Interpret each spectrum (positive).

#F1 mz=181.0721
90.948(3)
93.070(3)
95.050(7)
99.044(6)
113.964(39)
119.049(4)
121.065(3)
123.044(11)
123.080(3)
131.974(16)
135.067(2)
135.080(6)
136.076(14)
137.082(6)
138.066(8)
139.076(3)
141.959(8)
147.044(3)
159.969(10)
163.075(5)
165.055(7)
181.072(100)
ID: Tentative composition C7H9N4O2+. Elutes at 0.7 min.

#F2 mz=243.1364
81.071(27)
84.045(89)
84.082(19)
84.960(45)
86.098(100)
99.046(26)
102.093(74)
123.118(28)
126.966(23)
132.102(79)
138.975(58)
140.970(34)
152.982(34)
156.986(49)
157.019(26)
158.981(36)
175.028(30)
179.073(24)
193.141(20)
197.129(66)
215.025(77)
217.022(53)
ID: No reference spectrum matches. Formula: undetermined. Small ions: 84.045 C4H6NO+. Commonly read as 84.045 (glutamate or glutamine fragment), though other structures fit. Elutes at 0.7 min.

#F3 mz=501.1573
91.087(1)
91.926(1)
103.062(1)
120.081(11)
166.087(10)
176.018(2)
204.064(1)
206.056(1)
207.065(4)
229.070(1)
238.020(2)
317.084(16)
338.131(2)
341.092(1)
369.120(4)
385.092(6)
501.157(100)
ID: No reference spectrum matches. Formula: undetermined. Small ions: 120.081 C8H10N+, 91.087 C3H11N2O+. Commonly read as 120.081 (phenylalanine immonium), though other structures fit. Elutes at 0.6 min.

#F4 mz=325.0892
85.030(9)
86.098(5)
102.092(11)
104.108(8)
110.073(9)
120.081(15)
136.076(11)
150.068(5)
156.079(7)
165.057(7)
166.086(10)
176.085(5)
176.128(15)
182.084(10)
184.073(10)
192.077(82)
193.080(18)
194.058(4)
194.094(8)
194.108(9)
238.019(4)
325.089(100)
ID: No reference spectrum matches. Formula: undetermined. Small ions: 120.081 C8H10N+, 102.092 C5H12NO+. Commonly read as 120.081 (phenylalanine immonium), though other structures fit. Elutes at 0.6 min.

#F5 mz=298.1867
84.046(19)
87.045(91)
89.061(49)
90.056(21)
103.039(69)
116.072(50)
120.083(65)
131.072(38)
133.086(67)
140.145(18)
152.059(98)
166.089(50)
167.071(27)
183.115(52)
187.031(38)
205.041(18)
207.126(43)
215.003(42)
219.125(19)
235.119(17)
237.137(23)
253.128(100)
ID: Composition C12H28NO7+; not identified further. This scan alone may not settle the call. Elutes at 0.7 min.

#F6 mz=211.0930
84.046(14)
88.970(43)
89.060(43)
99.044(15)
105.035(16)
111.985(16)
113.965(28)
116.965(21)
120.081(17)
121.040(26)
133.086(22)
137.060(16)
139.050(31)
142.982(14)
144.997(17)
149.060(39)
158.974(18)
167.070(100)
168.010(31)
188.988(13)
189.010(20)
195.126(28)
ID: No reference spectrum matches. Formula: undetermined. Small ions: 133.086 C6H13O3+, 99.044 C5H7O2+, 89.060 C4H9O2+. Commonly read as 133.086 (polyethylene glycol unit), 89.060 (polyethylene glycol unit), though other structures fit. Elutes at 0.6 min.

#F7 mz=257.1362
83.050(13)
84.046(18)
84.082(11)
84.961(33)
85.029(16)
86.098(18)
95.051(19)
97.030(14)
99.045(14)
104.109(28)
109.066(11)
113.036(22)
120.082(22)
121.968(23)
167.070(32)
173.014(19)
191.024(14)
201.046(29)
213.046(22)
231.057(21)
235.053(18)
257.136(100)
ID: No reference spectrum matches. Formula: undetermined. Elutes at 0.6 min.

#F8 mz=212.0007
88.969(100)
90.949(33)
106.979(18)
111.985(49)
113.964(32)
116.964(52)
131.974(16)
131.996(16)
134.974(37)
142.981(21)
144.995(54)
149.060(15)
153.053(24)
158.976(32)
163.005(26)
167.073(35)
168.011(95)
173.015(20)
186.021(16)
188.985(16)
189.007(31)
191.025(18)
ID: Probably not a sample metabolite as such: iron adduct ion, FeC7H10NO3+. Elutes at 0.6 min.

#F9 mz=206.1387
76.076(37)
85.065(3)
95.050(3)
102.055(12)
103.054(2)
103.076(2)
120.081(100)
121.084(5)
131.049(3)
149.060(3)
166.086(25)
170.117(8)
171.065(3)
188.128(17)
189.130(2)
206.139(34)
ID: Likely Dexpanthenol, CC(C)(CO)C(O)C(=O)NCCCO (C9H19NO4, [M+H]+). Elutes at 0.6 min.
Assigned peaks: 76.076 = C3H10NO+ | 102.055 = C4H8NO2+ | 120.081 = C8H10N+ loss of CH10O4 | 170.117 = C9H16NO2+ loss of 2 H2O | 188.128 = C9H18NO3+ loss of H2O | 206.139 = C9H20NO4+ precursor
Chance of each structure for C9H19NO4 [M+H]+: Dexpanthenol, CC(C)(CO)C(O)C(=O)NCCCO: 0.74 | other: 0.26

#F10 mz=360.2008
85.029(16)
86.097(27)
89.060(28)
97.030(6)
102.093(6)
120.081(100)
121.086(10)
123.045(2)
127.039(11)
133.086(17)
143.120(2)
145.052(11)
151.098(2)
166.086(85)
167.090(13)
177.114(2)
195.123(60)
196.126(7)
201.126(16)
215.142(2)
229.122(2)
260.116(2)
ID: Tentative composition C17H30NO7+. This scan alone may not settle the call. Elutes at 0.6 min.
Assigned peaks: 85.029 = C4H5O2+ | 89.060 = C4H9O2+ | 127.039 = C6H7O3+ | 133.086 = C6H13O3+ | 166.086 = C9H12NO2+ | 195.123 = C8H19O5+

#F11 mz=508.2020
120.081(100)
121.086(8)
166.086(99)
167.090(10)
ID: Tentative composition C21H34NO13+. This ion alone may not settle the call. Elutes at 0.6 min.
Assigned peaks: 120.081 = C8H10N+ | 166.086 = C9H12NO2+

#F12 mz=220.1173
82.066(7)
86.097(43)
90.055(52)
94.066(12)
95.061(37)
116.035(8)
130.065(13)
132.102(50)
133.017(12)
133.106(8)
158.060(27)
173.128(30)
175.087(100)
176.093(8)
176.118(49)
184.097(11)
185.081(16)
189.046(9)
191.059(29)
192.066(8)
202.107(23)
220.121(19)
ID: Tentative composition C9H18NO5+. Much of the strong signal is not assigned to this ion. Elutes at 0.7 min.

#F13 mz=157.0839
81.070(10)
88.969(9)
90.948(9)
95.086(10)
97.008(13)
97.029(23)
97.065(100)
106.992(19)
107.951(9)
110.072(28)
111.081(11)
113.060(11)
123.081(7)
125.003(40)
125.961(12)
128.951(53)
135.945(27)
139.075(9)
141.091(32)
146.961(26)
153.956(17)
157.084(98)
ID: Tentative composition C6H14NaO3+. This spectrum alone may not be enough to confirm it. Much of the strong signal is not assigned to this ion. Elutes at 0.7 min.

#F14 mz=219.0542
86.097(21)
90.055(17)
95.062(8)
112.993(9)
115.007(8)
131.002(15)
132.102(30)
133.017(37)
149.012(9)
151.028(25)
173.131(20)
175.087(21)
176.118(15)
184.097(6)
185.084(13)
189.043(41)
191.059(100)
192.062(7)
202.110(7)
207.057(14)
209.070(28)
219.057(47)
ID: Probably not a sample metabolite as such: iron adduct ion, FeC5H15N4O2+. This scan alone may not settle the call. Elutes at 0.7 min.

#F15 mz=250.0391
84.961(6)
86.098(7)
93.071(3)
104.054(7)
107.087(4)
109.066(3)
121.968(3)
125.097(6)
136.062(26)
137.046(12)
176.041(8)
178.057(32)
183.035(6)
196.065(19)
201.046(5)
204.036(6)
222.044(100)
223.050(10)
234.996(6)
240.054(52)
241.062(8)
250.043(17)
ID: Probably not a sample metabolite as such: calcium adduct ion, CaC10H12NO4+. Elutes at 0.6 min.

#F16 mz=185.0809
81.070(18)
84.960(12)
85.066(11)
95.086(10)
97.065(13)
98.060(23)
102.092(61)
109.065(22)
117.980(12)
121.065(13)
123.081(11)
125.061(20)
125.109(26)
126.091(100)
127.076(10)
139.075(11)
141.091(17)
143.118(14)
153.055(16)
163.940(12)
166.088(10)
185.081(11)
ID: Composition C9H13O4+; not identified further. This scan alone may not settle the call. Much of the strong signal is not assigned to this ion. Elutes at 0.7 min.

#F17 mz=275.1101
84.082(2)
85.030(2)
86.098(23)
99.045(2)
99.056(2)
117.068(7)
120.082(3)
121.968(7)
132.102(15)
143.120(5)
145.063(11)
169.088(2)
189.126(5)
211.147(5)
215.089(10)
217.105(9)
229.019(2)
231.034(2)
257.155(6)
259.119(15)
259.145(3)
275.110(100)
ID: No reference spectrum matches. Formula: undetermined. Mass differences fit C2H4O2 to 215.089. Small ions: 132.102 C6H14NO2+. Elutes at 0.7 min.

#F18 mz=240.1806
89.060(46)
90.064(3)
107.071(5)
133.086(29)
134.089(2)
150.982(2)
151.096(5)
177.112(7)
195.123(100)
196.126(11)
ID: Likely 3,6,9,12-Tetraoxatetradecan-1-ol, CCOCCOCCOCCOCCO (C10H22O5, [M+NH4]+). Likely class: Organooxygen compounds. Elutes at 0.6 min.
Assigned peaks: 89.060 = C4H9O2+ | 107.071 = C4H11O3+ | 151.096 = C6H15O4+ loss of C4H11NO | 177.112 = C8H17O4+ loss of C2H9NO | 195.123 = C8H19O5+ loss of C2H7N
Chance of each structure for C10H22O5 [M+NH4]+: 3,6,9,12-Tetraoxatetradecan-1-ol, CCOCCOCCOCCOCCO: 0.73 | other: 0.27

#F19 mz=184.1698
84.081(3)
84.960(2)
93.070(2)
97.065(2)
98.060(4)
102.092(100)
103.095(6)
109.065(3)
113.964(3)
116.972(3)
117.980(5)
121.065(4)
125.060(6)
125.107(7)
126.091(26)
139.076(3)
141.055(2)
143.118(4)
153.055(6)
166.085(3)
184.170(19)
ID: Likely formula C11H21NO ([M+H]+, ion C11H22NO+). Elutes at 0.7 min.
Assigned peaks: 98.060 = C5H8NO+ loss of C6H14 | 102.092 = C5H12NO+ loss of C6H10 | 126.091 = C7H12NO+ loss of C4H10 | 184.170 = C11H22NO+ precursor

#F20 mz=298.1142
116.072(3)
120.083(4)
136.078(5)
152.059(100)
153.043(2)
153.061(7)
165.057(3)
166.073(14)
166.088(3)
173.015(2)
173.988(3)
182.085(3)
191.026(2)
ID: Composition C11H16N5O5+; not identified further. This scan alone may not settle the call. Elutes at 0.6 min.
Assigned peaks: 152.059 = C7H8N2O2+• | 166.073 = C6H8N5O+

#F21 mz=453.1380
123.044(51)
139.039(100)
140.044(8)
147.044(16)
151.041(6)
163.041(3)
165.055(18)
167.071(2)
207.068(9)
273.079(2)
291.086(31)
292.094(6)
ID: [M+H]+ of C21H24O11; a weak lead is Catechin 7-O-glucopyranoside, OCC1OC(Oc2cc(O)c3c(c2)OC(c2ccc(O)c(O)c2)C(O)C3)C(O)C(O)C1O or something close to it. Likely class: Flavonoids. Elutes at 0.7 min.
Assigned peaks: 123.044 = C7H7O2+ | 139.039 = C7H7O3+ | 147.044 = C9H7O2+ | 165.055 = C9H9O3+ | 291.086 = C15H15O6+
Chance of each structure for C21H24O11 [M+H]+: Catechin 7-O-glucopyranoside, OCC1OC(Oc2cc(O)c3c(c2)OC(c2ccc(O)c(O)c2)C(O)C3)C(O)C(O)C1O: 0.50 | Catechin-5-O-glucoside, OCC1OC(Oc2cc(O)cc3c2CC(O)C(c2ccc(O)c(O)c2)O3)C(O)C(O)C1O: 0.17 | Catechin 4'-O-glucopyranoside, OCC1OC(Oc2ccc(C3Oc4cc(O)cc(O)c4CC3O)cc2O)C(O)C(O)C1O: 0.07 | Catechin 3'-glucoside, OCC1OC(Oc2cc(C3Oc4cc(O)cc(O)c4CC3O)ccc2O)C(O)C(O)C1O: 0.05 | other: 0.21

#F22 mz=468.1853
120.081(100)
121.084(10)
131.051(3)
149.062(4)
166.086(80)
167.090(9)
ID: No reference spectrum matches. Formula: undetermined. Small ions: 120.081 C8H10N+. Commonly read as 120.081 (phenylalanine immonium), though other structures fit. Elutes at 0.6 min.

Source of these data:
Listed for the study as a whole: Homo sapiens, environmental samples
Acquired on: Orbitrap (Q-Exactive)
Study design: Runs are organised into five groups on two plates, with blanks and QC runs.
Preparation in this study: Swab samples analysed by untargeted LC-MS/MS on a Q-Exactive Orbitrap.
Material: swab
Accession: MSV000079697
